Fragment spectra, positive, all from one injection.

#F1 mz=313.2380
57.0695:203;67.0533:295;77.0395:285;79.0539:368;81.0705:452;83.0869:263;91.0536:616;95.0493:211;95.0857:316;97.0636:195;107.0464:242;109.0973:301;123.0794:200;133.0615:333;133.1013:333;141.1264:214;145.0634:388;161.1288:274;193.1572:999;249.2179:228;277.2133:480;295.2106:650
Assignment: Tentatively the lipid FA 18:2;O2 (C18H32O4, [M+H]+). (p = 0.55). Observed at 397 s.
Peak assignments: m/z 193.1572 C13H21O+ | m/z 141.1264 C9H17O+ | m/z 133.1013 C10H13+ | m/z 123.0794 C8H11O+ | m/z 97.0636 C6H9O+ | m/z 95.0857 C7H11+ | m/z 95.0493 C6H7O+ | m/z 91.0536 C7H7+ | m/z 81.0705 C6H9+ | m/z 79.0539 C6H7+ | m/z 77.0395 C6H5+ | m/z 67.0533 C5H7+ | m/z 57.0695 C4H9+

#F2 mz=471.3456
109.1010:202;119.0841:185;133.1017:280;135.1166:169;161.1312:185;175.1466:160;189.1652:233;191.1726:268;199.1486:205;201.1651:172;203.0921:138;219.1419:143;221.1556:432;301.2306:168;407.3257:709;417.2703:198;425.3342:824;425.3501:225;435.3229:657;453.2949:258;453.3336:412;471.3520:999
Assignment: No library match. No formula scored well. Precursor loses H2O to 453.3336, 2 H2O to 435.3229. Small ions: 135.1166 C10H15+, 133.1017 C10H13+, 109.1010 C8H13+. Observed at 397 s.

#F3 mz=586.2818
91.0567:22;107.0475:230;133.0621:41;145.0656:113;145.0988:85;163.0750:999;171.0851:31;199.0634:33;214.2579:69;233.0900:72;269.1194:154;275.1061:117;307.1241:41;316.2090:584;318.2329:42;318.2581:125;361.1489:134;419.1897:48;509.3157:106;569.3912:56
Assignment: [M+NH4]+ of C35H36O7; best candidate, uncertain: OC(COc1ccc(Cc2ccc(OCC3CO3)cc2)cc1)COc1ccc(Cc2ccc(OCC3CO3)cc2)cc1. A better scan would help confirm this. (p = 0.59). Observed at 397 s.
Chance of each structure for C35H36O7 [M+NH4]+: OC(COc1ccc(Cc2ccc(OCC3CO3)cc2)cc1)COc1ccc(Cc2ccc(OCC3CO3)cc2)cc1 (59%) | not listed (41%)
Peak assignments: m/z 361.1489 C26H19NO+• | m/z 275.1061 C19H15O2+ | m/z 269.1194 C20H15N+• | m/z 163.0750 C10H11O2+ | m/z 145.0656 C10H9O+

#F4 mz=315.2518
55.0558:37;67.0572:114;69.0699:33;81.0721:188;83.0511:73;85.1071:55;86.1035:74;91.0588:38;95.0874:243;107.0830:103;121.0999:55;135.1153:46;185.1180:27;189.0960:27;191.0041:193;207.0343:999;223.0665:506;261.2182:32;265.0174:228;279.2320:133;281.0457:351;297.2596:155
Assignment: Composition C18H35O4+; not identified further. A better scan would help confirm this. Much of the strong signal is not assigned to this ion. Observed at 397 s.

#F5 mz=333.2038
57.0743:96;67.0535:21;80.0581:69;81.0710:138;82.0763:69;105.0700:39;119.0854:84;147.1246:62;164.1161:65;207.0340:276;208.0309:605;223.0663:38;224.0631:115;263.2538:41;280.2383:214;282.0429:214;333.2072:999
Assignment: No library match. No formula scored well. Small ions: 147.1246 C5H15N4O+, 119.0854 C9H11+, 105.0700 C8H9+, 81.0710 C6H9+. Observed at 397 s.

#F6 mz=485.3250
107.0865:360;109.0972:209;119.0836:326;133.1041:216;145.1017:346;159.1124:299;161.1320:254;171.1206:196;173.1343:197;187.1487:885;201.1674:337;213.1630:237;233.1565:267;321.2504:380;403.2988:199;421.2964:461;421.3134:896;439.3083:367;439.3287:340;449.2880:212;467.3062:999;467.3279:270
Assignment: Tentative composition C30H45O5+. Much of the strong signal is not assigned to this ion. Observed at 398 s.

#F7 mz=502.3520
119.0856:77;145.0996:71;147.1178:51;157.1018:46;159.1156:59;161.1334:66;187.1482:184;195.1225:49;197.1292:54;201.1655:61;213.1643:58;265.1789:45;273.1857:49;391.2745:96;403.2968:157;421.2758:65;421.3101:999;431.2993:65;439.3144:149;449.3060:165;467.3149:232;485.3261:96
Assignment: Tentative composition C30H48NO5+. (p = 0.86). Observed at 398 s.
Chance of each structure for C30H44O5 [M+NH4]+: Propapyriogenin A2, CC1(C)CC2C3=CC(O)C4C5(C)CCC(=O)C(C)(C)C5CCC4(C)C3(C)CCC2(C(=O)O)CC1=O (18%) | not listed (82%)
Peak assignments: m/z 485.3261 C30H45O5+ (NH3 lost) | m/z 467.3149 C30H43O4+ (H2O + NH3 lost) | m/z 449.3060 C30H41O3+ (2 H2O + NH3 lost) | m/z 421.3101 C29H41O2+ (CH7NO3 lost) | m/z 421.2758 C28H37O3+ (C2H11NO2 lost) | m/z 403.2968 C29H39O+ (CH9NO4 lost) | m/z 273.1857 C18H25O2+ | m/z 265.1789 C16H25O3+ | m/z 213.1643 C16H21+ | m/z 195.1225 C8H19O5+ | m/z 187.1482 C14H19+ | m/z 161.1334 C12H17+ | m/z 159.1156 C12H15+ | m/z 157.1018 C12H13+ | m/z 147.1178 C11H15+ | m/z 119.0856 C9H11+

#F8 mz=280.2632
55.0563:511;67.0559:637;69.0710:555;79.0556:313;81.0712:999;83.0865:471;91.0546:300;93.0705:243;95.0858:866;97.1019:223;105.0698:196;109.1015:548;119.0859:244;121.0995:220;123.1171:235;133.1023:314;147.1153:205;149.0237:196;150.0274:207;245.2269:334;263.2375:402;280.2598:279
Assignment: Composition C18H34NO+; not identified further. Likely class: Fatty Acyls. (p = 1.00). Observed at 399 s.
Peak assignments: m/z 263.2375 C18H31O+ (NH3 lost) | m/z 245.2269 C18H29+ (H2O + NH3 lost) | m/z 133.1023 C10H13+ | m/z 123.1171 C9H15+ | m/z 119.0859 C9H11+ | m/z 109.1015 C8H13+ | m/z 105.0698 C8H9+ | m/z 97.1019 C7H13+ | m/z 95.0858 C7H11+ | m/z 93.0705 C7H9+ | m/z 91.0546 C7H7+ | m/z 83.0865 C6H11+ | m/z 69.0710 C5H9+

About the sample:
Source given for the study: unidentified soil organisms
Acquired on: TripleTOF 5600
Study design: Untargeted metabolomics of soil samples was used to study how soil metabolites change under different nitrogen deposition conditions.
Method: positive mode, TripleTOF 5600
Material: soil
Project: Nitrogen deposition soil samples
